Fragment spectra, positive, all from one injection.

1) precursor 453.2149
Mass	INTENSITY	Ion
69.0705	10	C5H9+
83.0856	5	C6H11+
109.1013	37	C8H13+
127.1118	100	C8H15O+
Call: Ion formula probably C20H37O9S+. This ion alone may not settle the call. Eluted at 3.6 min.

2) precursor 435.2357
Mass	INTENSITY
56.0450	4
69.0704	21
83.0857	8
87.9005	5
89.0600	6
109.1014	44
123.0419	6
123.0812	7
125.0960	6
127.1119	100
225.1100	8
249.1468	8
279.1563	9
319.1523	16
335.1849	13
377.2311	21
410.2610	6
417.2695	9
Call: Tentative formulas, best first: C22H36NaO7+ (81% of fragment height). The first would be C22H36O7 as [M+Na]+. Under C22H36NaO7+: fragment formulas: 377.2311 C20H34NaO5+, 335.1849 C19H27O5+, 319.1523 C16H24NaO5+, 279.1563 C14H24NaO4+, 249.1468 C13H22NaO3+, 225.1100 C10H18NaO4+, 127.1119 C8H15O+, 125.0960 C8H13O+, 123.0812 C8H11O+, 123.0419 C5H8NaO2+, 109.1014 C8H13+, 89.0600 C4H9O2+, 83.0857 C6H11+, 69.0704 C5H9+. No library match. Eluted at 3.6 min.

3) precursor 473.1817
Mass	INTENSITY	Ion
109.1013	55	C8H13+
127.1119	62	C8H15O+
167.1045	17	C8H16NaO2+
220.9731	4	C4H6NaO7S+
249.1100	100	C12H18NaO4+
329.0670	22	C12H18NaO7S+
347.0775	14	C12H20NaO8S+
Call: Ion C20H34NaO9S+, likely [M+Na]+ of C20H34O9S; structure open. Eluted at 3.6 min.
Structure candidates for C20H34O9S [M+Na]+, most likely first: 1,4-bis(2-acetylhexoxy)-1,4-dioxobutane-2-sulfonic acid, CCCCC(COC(=O)CC(C(=O)OCC(CCCC)C(C)=O)S(=O)(=O)O)C(C)=O, p=11%; 1,4-bis(2-ethylhexanoyloxy)-1,4-dioxobutane-2-sulfonic acid, CCCCC(CC)C(=O)OC(=O)CC(C(=O)OC(=O)C(CC)CCCC)S(=O)(=O)O, p=6%; CCCCCCCC(=O)OC(=O)CC(C(=O)OC(=O)CCCCCCC)S(=O)(=O)O (in silico), p=3%; something else, p=80%

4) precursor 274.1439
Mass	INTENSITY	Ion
69.0703	4	C5H9+
86.0966	16	C5H12N+
112.0758	9	C6H10NO+
123.0441	11	C7H7O2+
147.0443	7	C9H7O2+
152.1072	9	C9H14NO+
161.0599	10	C10H9O2+
171.0441	6	C11H7O2+
189.0547	93	C11H9O3+ loss of C5H11N
274.1440	100	precursor
Call: Tentatively O=C(C=CC=Cc1ccc(O)c(O)c1)N1CCCCC1 (C16H19NO3, [M+H]+). Likely class: Piperidines. Eluted at 3.6 min.
Structure candidates for C16H19NO3 [M+H]+, most likely first: O=C(C=CC=Cc1ccc(O)c(O)c1)N1CCCCC1, p=66%; something else, p=34%

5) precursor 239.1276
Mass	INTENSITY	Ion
55.0549	5	C4H7+
70.0654	8
71.0859	6	C5H11+
81.0700	9	C6H9+
85.0286	9	C4H5O2+
89.0600	15	C4H9O2+
93.0702	5	C7H9+
95.0492	10	C6H7O+
95.0858	5	C7H11+
99.0444	5	C5H7O2+
99.0806	5	C6H11O+
105.0336	100	C7H5O+
107.0854	4	C8H11+
109.0647	7	C7H9O+
123.0806	5	C8H11O+
127.0156	12
133.0863	5	C6H13O3+
137.0966	6	C9H13O+
153.0911	9	C9H13O2+ loss of C4H6O2
163.0755	84	C10H11O2+ loss of C3H8O2
221.1533	10
239.1260	35	precursor
Call: Ion C13H19O4+, likely [M+H]+ of C13H18O4; structure open. Likely class: Benzene and substituted derivatives. Eluted at 3.6 min.

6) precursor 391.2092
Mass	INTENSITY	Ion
57.0704	3	C4H9+
71.0859	4	C5H11+
79.0546	2	C6H7+
81.0701	2	C6H9+
83.0858	2	C6H11+
91.9069	2
95.0484	2	C6H7O+
97.1007	2	C7H13+
107.0852	2	C8H11+
109.0645	2	C7H9O+
111.9937	2
137.0956	2	C9H13O+
149.0234	21	C8H5O3+
149.0586	2
167.0339	4	C8H7O4+
197.0123	5
215.0227	2
231.1222	2	C11H19O5+
261.1103	16	C13H18NaO4+
345.0627	22
373.2292	3
391.2096	100	precursor
Call: Ion formula probably C20H32NaO6+. Eluted at 3.6 min.

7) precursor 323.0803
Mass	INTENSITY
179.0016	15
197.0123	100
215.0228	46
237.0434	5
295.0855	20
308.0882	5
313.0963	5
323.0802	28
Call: Reads as metal adduct ion. Eluted at 3.6 min.

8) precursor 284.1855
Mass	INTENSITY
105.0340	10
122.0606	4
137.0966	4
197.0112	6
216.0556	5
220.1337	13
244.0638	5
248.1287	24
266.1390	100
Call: Ion formula probably C15H26NO4+. This ion alone may not settle the call. Some main peaks are unassigned, so the spectrum may be mixed. Eluted at 3.7 min.

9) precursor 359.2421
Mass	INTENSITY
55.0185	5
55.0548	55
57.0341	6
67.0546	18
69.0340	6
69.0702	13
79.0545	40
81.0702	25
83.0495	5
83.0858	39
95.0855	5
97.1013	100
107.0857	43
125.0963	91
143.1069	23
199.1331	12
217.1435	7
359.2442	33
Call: Tentative formulas, best first: C19H35O6+ (98% of fragment height). The first would be C19H34O6 as [M+H]+. Under C19H35O6+: assigned ions: 217.1435 C11H21O4+, 199.1331 C11H19O3+, 143.1069 C8H15O2+, 125.0963 C8H13O+, 107.0857 C8H11+, 97.1013 C7H13+, 95.0855 C7H11+, 83.0858 C6H11+, 83.0495 C5H7O+, 81.0702 C6H9+, 79.0545 C6H7+, 69.0702 C5H9+, 69.0340 C4H5O+, 67.0546 C5H7+, 57.0341 C3H5O+, 55.0548 C4H7+, 55.0185 C3H3O+. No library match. Eluted at 3.7 min.

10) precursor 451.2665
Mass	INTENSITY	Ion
67.0551	2	C5H7+
69.0703	5	C5H9+
81.0702	4	C6H9+
99.0443	4	C5H7O2+
123.0812	2	C8H11O+
125.0967	4	C8H13O+
143.1074	3	C8H15O2+
183.1004	2
191.1052	3	C10H16NaO2+
225.1101	4	C10H18NaO4+
249.1108	2	C12H18NaO4+
249.1472	4	C13H22NaO3+
249.9004	2
251.1268	5
279.1572	2	C14H24NaO4+
309.1669	4	C15H26NaO5+
335.1837	35	C17H28NaO5+
375.2159	3
377.1957	4
393.2246	12	C20H34NaO6+ loss of C3H6O
433.2624	7
451.2694	100	precursor
Call: Ion formula probably C23H40NaO7+. Eluted at 3.7 min.

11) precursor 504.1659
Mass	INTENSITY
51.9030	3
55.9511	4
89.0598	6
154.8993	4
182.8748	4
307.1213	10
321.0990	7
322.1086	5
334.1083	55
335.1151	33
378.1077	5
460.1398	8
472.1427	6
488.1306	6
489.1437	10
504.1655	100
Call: Tentative formulas, best first: C28H26NO8+ (66% of fragment height). The first would be C28H25NO8 as [M+H]+. Under C28H26NO8+: fragments: 460.1398 C26H22NO7+, 334.1083 C20H16NO4+, 322.1086 C19H16NO4+. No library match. Eluted at 3.7 min.

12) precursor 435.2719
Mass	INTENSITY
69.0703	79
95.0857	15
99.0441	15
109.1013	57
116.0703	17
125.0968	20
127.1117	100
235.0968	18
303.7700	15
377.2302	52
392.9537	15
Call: By mass alone: 127.1117 C8H15O+, 125.0968 C8H13O+, 116.0703 C5H10NO2+, 109.1013 C8H13+, 99.0441 C5H7O2+, 95.0857 C7H11+, 69.0703 C5H9+. Formula: undetermined. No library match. Eluted at 3.7 min.

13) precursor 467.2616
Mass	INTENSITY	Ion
111.0413	4	C4H8NaO2+
123.0417	9	C5H8NaO2+
125.0960	6	C8H13O+
133.0856	6	C6H13O3+
167.0690	4	C7H12NaO3+
233.1158	9	C12H18NaO3+
251.1255	100	C12H20NaO4+
265.1404	10	C13H22NaO4+
293.1367	13	C14H22NaO5+
309.1678	7	C15H26NaO5+
395.4854	4
Call: Ion formula probably C23H40NaO8+. Eluted at 3.7 min.

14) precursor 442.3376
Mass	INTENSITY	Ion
57.0340	5	C3H5O+
59.0497	100	C3H7O+
117.0911	46	C6H13O2+
175.1331	16	C9H19O3+
233.1753	5	C12H25O4+
425.3111	4	C21H45O8+ loss of NH3
Call: [M+NH4]+ of C21H44O8, probably PPG (7), CC(O)COC(C)COC(C)COC(C)COC(C)COC(C)COC(C)CO. Eluted at 3.7 min.
Structure candidates for C21H44O8 [M+NH4]+, most likely first: PPG (7), CC(O)COC(C)COC(C)COC(C)COC(C)COC(C)COC(C)CO, p=86%; CC(O)COCC(C)OCC(C)OCC(C)OCC(C)OCC(C)OCC(C)O, p=3%; something else, p=11%

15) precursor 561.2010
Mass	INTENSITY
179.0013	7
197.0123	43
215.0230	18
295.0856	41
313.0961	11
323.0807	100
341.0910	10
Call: Tentative formulas, best first: C26H33N4O8S+ (100% of fragment height). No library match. Eluted at 3.7 min.

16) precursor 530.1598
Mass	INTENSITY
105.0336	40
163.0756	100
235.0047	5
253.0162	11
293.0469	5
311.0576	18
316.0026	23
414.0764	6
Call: Tentative formulas, best first: C25H28N3O8S+ (96% of fragment height). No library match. Eluted at 3.7 min.

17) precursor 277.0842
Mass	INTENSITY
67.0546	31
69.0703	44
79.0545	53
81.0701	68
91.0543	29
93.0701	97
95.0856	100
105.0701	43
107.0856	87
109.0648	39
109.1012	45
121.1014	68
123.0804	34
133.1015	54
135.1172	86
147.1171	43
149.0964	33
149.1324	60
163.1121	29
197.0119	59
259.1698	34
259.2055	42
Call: By mass alone: 163.1121 C11H15O+, 149.0964 C10H13O+, 135.1172 C10H15+, 133.1015 C10H13+, 123.0804 C8H11O+, 121.1014 C9H13+, 109.1012 C8H13+, 109.0648 C7H9O+, 107.0856 C8H11+, 105.0701 C8H9+, 95.0856 C7H11+, 93.0701 C7H9+, 91.0543 C7H7+, 81.0701 C6H9+, 79.0545 C6H7+, 69.0703 C5H9+, 67.0546 C5H7+. Possible markers: 91.0543 (benzyl or tropylium). Tentative formulas, best first: C11H18O6P+ (86% of fragment height). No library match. Eluted at 3.7 min.

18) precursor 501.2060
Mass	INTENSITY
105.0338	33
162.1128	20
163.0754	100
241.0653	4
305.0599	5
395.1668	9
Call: By mass alone: 162.1128 C7H16NO3+. Tentative formulas, best first: C26H33N2O6S+ (81% of fragment height). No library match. Eluted at 3.7 min.

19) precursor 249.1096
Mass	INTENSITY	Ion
81.0700	12	C6H9+
93.0700	11	C7H9+
95.0854	11	C7H11+
105.0336	20	C7H5O+
105.0700	11	C8H9+
107.0856	10	C8H11+
111.0805	10	C7H11O+
121.0647	10	C8H9O+
121.1011	19	C9H13+
133.1014	13	C10H13+
137.0599	11	C8H9O2+
145.1014	10	C11H13+
163.1118	34	C11H15O+ loss of CH3NaO3
189.1279	8
191.1080	9
203.0294	13
203.1432	8
207.1134	11
207.1382	10
226.0458	38
231.1382	15
249.1096	100	precursor
Call: Ion C12H18NaO4+, likely [M+Na]+ of C12H18O4; structure open. This scan alone may not settle the call. Eluted at 3.8 min.

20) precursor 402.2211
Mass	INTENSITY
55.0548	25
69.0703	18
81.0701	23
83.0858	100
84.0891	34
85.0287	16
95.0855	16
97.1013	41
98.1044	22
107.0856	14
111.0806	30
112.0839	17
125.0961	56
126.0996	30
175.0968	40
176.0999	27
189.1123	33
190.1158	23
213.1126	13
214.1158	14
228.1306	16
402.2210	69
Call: By mass alone: 125.0961 C8H13O+, 111.0806 C7H11O+, 107.0856 C8H11+, 97.1013 C7H13+, 95.0855 C7H11+, 85.0287 C4H5O2+, 83.0858 C6H11+, 81.0701 C6H9+, 69.0703 C5H9+, 55.0548 C4H7+. Formula: undetermined. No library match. Eluted at 3.8 min.

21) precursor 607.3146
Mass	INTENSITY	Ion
166.0864	5	C9H12NO2+
229.0750	10
247.0854	7
269.1061	19
287.1163	6
333.1735	11	C22H23NO2+•
351.1846	20	C25H23N2+
369.1952	100	C25H25N2O+
387.2059	57	C25H27N2O2+
410.2217	5	C27H28N3O+
607.3190	4	precursor
Call: Ion formula probably C33H43N4O7+. This scan alone may not settle the call. Eluted at 3.8 min.

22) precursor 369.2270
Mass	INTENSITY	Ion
55.0548	15	C4H7+
67.0546	12	C5H7+
79.0545	9	C6H7+
81.0701	9	C6H9+
83.0857	14	C6H11+
97.1013	56	C7H13+
107.0856	17	C8H11+
125.0962	85	C8H13O+
135.0805	8	C9H11O+
143.1068	13	C8H15O2+
153.0911	29	C9H13O2+
171.1017	15	C9H15O3+
189.1122	75	C9H17O4+
227.1282	6	C12H19O4+
229.0750	18
247.0853	9
269.1064	23
277.1803	7	C17H25O3+ loss of C3H8O3
287.1165	7
333.1729	13
351.1836	21
369.2274	100	precursor
Call: Ion C20H33O6+, likely [M+H]+ of C20H32O6; structure open. This ion alone may not settle the call. Eluted at 3.8 min.

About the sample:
Organism or sample type: Homo sapiens
Mass spectrometer: Q Exactive
Sample metadata: clinical group: Staphylococcus aureus device infection; method: C18 reverse phase, positive ESI, Q Exactive; extract: ethanol-water (9:1); treatment: bacteriophage therapy with antibiotics; material: feces swab; time: day 4
Dataset: Bacteriophage
MassIVE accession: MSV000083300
